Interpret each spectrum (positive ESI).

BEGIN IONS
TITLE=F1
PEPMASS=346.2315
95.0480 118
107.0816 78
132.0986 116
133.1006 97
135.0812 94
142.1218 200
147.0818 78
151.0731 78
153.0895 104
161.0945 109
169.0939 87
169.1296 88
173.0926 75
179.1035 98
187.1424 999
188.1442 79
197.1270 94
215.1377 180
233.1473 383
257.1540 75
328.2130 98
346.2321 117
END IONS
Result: Best ion formula, uncertain: C16H32N3O5+. This scan alone may not settle the call. RT 2.9 min.

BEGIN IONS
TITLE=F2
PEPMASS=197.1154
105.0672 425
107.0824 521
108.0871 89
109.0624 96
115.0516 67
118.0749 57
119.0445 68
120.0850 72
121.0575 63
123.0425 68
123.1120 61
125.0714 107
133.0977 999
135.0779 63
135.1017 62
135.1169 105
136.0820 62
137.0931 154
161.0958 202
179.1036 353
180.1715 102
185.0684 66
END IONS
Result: Best ion formula, uncertain: C9H18NaO3+. This scan alone may not settle the call. RT 2.9 min.
Peak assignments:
109.0624 C5H10NaO+ (C4H8O2 lost)
123.0425 C5H8NaO2+ (C4H10O lost)
135.0779 C7H12NaO+ (C2H6O2 lost)
137.0931 C7H14NaO+ (C2H4O2 lost)
179.1036 C9H16NaO2+ (H2O lost)

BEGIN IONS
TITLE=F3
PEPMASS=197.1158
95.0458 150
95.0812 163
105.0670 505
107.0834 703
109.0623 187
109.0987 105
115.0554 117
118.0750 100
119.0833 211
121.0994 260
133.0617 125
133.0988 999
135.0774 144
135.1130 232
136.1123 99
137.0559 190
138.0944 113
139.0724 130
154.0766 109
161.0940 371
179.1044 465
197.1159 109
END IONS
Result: Best ion formula, uncertain: C11H17O3+. This spectrum alone may not be enough to confirm it. Some main peaks are unassigned, so the spectrum may be mixed. RT 3.0 min.

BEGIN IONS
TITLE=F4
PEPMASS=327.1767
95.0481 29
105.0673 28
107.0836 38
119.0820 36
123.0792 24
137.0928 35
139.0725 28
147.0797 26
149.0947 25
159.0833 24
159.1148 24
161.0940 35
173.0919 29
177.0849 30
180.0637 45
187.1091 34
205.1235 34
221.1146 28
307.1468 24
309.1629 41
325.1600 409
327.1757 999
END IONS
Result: Tentative formulas, best first: C12H27N2O8+ (score 0.19, explains 34%). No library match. RT 3.0 min.

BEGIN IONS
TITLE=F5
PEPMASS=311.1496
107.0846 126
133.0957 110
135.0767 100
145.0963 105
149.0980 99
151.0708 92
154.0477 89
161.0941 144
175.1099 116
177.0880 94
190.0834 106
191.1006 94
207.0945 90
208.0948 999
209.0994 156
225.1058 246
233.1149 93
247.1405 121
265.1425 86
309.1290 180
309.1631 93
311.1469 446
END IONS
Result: Best ion formula, uncertain: C16H23O6+. This scan alone may not settle the call. RT 3.0 min.

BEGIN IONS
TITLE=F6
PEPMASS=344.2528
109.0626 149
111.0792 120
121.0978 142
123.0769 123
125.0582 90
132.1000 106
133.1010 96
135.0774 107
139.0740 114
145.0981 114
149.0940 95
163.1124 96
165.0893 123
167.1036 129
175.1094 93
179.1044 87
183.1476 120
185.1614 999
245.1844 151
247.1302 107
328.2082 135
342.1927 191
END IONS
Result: Best ion formula, uncertain: C17H34N3O4+. This scan alone may not settle the call. Some main peaks are unassigned, so the spectrum may be mixed. RT 3.0 min.

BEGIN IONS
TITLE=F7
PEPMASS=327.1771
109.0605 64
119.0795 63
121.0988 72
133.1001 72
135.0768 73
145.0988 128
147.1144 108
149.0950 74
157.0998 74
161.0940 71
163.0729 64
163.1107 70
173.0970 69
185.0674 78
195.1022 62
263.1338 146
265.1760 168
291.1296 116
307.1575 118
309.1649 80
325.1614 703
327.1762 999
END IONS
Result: Neutral losses: C6H12O6 to 147.1144. No formula scored well. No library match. RT 3.0 min.

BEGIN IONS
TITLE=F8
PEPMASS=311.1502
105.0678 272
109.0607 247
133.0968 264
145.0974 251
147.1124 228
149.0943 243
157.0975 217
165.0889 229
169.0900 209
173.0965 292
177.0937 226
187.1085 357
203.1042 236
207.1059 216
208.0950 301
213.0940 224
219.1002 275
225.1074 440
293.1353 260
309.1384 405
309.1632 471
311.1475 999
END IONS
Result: Best ion formula, uncertain: C16H23O6+. This scan alone may not settle the call. Some main peaks are unassigned, so the spectrum may be mixed. RT 3.0 min.

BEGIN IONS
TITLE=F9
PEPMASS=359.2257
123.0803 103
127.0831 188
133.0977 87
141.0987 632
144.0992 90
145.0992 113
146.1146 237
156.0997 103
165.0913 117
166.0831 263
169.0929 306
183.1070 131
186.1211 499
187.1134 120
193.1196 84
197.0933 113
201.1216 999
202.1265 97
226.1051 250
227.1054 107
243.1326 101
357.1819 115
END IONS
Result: No formula scored well. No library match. RT 3.0 min.

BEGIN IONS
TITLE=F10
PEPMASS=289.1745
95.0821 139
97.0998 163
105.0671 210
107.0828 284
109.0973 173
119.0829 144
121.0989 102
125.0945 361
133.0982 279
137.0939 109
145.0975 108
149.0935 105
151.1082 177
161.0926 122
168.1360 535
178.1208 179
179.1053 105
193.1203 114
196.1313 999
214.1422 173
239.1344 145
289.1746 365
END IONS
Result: Best ion formula, uncertain: C13H25N2O5+. This spectrum alone may not be enough to confirm it. RT 3.1 min.

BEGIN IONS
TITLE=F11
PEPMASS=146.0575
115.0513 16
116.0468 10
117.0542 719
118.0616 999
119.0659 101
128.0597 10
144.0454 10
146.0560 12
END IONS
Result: Best ion formula, uncertain: C7H9NNaO+. This spectrum alone may not be enough to confirm it. RT 3.1 min.

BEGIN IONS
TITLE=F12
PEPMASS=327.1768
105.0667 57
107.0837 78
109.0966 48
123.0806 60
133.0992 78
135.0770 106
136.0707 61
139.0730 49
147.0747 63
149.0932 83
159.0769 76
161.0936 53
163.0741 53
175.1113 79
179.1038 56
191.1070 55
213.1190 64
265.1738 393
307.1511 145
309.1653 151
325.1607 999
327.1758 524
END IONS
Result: Neutral losses: H2O to 309.1653. Low-mass fragments fit 123.0806 C8H11O+. No formula scored well. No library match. RT 3.1 min.

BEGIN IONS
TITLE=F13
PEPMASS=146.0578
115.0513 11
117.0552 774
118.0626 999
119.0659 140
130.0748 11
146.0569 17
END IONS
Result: Best ion formula, uncertain: C7H9NNaO+. RT 3.1 min.
Peak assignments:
118.0626 C6H9NNa+ (CO lost)
146.0569 C7H9NNaO+ precursor

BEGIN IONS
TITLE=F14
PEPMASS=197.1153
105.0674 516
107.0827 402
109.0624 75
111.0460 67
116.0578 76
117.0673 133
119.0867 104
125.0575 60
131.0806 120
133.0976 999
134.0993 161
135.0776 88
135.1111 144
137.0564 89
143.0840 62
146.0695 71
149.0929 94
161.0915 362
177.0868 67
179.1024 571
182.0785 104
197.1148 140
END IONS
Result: Best ion formula, uncertain: C9H18NaO3+. This scan alone may not settle the call. RT 3.1 min.

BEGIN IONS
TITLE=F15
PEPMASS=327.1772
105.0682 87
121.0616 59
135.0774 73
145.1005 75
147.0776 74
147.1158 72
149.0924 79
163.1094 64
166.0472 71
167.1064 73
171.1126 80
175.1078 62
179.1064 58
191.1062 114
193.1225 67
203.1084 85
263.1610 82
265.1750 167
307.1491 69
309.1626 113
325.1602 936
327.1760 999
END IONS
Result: Low-mass fragments fit 145.1005 C11H13+. Tentative formulas, best first: C15H28NaO6+ (score 0.28, explains 63%). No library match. RT 3.1 min.

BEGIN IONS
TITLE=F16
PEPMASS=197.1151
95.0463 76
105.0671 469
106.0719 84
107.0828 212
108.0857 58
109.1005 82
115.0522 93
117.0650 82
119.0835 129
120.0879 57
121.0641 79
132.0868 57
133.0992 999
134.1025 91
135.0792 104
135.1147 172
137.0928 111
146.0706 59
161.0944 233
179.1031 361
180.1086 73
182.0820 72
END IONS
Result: Best ion formula, uncertain: C9H18NaO3+. RT 3.1 min.
Peak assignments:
95.0463 C4H8NaO+
109.1005 C8H13+ (CH5NaO3 lost)
137.0928 C7H14NaO+ (C2H4O2 lost)

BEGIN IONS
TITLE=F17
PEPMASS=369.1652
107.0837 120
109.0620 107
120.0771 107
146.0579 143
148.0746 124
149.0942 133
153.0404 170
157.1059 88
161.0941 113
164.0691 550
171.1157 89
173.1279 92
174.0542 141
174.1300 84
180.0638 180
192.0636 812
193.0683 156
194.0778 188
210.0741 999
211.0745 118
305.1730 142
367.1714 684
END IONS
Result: Ion C17H25N2O7+, likely [M+H]+ of C17H24N2O7; structure open. RT 3.1 min.

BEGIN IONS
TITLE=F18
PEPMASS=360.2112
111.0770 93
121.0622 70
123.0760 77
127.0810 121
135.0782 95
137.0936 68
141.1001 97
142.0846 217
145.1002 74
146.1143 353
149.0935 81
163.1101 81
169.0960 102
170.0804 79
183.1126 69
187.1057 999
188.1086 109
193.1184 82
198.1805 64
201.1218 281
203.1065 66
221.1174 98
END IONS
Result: Best ion formula, uncertain: C16H30N3O6+. This scan alone may not settle the call. Some main peaks are unassigned, so the spectrum may be mixed. RT 3.1 min.

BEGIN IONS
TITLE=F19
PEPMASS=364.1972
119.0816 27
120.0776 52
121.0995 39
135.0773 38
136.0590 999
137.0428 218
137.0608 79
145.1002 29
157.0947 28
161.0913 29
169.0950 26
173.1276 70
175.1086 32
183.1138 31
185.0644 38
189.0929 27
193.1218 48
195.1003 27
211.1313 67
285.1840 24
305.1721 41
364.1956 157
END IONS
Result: No formula scored well. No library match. RT 3.2 min.

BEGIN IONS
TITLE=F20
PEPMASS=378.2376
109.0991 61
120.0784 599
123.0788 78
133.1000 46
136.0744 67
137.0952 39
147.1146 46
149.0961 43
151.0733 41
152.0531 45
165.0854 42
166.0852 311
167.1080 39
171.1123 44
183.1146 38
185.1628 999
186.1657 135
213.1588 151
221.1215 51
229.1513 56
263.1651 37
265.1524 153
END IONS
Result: Composition C20H32N3O4+; not identified further. This scan alone may not settle the call. RT 3.2 min.

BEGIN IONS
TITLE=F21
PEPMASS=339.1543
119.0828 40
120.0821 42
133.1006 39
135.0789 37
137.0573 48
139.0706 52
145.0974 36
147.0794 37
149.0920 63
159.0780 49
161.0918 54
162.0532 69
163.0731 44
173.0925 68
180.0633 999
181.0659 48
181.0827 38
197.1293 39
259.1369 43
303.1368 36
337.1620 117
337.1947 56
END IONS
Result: Best ion formula, uncertain: C16H23N2O6+. RT 3.3 min.
Peak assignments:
139.0706 C3H11N2O4+
149.0920 C5H13N2O3+
161.0918 C6H13N2O3+
173.0925 C7H13N2O3+

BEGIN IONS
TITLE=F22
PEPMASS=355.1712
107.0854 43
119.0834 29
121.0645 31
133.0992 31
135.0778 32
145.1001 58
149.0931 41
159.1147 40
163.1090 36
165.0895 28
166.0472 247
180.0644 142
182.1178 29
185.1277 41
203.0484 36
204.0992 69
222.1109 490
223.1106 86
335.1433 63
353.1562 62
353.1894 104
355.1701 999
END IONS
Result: Low-mass fragments fit 107.0854 C8H11+. No formula scored well. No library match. RT 3.3 min.

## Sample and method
Sample origin: Atta texana
Acquired on: maXis
Method: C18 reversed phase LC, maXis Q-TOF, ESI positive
Setting: fungus garden layer A
Material: fungus garden
Extract: dichloromethane-methanol (2:1)
Project: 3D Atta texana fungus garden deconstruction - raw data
Tags: Atta texana, Fungus-growing Atta texana
